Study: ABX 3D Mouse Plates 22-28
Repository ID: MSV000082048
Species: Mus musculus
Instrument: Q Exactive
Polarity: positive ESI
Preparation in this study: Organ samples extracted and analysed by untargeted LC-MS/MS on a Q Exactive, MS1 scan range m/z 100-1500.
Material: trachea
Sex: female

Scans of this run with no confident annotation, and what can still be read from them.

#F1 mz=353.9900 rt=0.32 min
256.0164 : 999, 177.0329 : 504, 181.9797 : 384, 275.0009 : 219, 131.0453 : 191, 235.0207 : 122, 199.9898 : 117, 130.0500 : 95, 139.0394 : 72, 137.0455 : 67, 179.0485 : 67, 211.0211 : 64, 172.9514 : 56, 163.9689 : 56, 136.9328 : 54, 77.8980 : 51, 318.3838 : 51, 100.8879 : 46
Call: Fragments with one fitting formula: 139.0394 C7H7O3+, 130.0500 C5H8NO3+. No confident formula. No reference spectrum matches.

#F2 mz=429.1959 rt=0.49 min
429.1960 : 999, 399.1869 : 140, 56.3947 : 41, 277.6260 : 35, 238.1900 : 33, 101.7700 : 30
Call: Ion formula probably C16H30N4NaO8+. This ion alone may not settle the call.
Peak assignments: 238.1900 C11H25N3NaO+ (C5H5NO7 lost); 399.1869 C15H28N4NaO7+ (CH2O lost); 429.1960 C16H30N4NaO8+ (precursor)

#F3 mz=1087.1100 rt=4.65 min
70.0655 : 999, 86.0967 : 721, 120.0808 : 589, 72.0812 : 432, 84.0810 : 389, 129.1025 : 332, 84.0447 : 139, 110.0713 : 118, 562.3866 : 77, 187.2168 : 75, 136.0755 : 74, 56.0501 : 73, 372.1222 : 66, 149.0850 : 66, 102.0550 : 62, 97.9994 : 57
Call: Fragments with one fitting formula: 136.0755 C8H10NO+, 129.1025 C6H13N2O+, 120.0808 C8H10N+, 110.0713 C5H8N3+, 102.0550 C4H8NO2+, 86.0967 C5H12N+, 84.0810 C5H10N+, 84.0447 C4H6NO+, 72.0812 C4H10N+, 70.0655 C4H8N+, 56.0501 C3H6N+. No confident formula. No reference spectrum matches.

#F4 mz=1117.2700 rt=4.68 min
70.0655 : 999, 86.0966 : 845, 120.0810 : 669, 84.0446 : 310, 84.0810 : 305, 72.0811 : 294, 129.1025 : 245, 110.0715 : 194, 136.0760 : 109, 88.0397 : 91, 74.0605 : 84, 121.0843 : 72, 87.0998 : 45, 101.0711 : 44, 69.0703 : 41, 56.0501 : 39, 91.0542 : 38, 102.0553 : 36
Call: Fragments with one fitting formula: 136.0760 C8H10NO+, 129.1025 C6H13N2O+, 120.0810 C8H10N+, 110.0715 C5H8N3+, 88.0397 C3H6NO2+, 86.0966 C5H12N+, 84.0810 C5H10N+, 84.0446 C4H6NO+, 74.0605 C3H8NO+, 72.0811 C4H10N+, 70.0655 C4H8N+. No confident formula. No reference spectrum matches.

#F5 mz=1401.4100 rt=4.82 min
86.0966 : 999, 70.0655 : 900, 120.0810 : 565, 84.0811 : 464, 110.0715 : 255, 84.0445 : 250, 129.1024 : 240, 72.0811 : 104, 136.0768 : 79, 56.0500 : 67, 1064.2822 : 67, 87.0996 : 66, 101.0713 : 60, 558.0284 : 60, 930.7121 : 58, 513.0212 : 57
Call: Fragments with one fitting formula: 129.1024 C6H13N2O+, 120.0810 C8H10N+, 110.0715 C5H8N3+, 101.0713 C4H9N2O+, 86.0966 C5H12N+, 84.0811 C5H10N+, 84.0445 C4H6NO+, 72.0811 C4H10N+, 70.0655 C4H8N+, 56.0500 C3H6N+. No confident formula. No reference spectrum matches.

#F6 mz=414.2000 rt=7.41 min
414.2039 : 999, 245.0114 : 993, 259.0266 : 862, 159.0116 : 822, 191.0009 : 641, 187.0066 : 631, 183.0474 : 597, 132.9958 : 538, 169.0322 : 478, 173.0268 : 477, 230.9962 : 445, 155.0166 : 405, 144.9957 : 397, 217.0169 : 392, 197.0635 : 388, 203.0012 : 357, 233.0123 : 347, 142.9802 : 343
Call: Reads as calcium adduct ion (CaC15H36NO9+).
